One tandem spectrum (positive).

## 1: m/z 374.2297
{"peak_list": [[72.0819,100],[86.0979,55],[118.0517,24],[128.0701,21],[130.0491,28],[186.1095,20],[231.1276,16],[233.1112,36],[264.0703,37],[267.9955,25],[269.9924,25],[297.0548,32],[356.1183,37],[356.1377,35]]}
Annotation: Fragments with one fitting formula: 72.0819 C4H10N+. Observed at 281 s.

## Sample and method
Source given for the study: vinegar
Instrument: Agilent 5977B,  TripleTOF5600
Material: commercial vinegar
Project: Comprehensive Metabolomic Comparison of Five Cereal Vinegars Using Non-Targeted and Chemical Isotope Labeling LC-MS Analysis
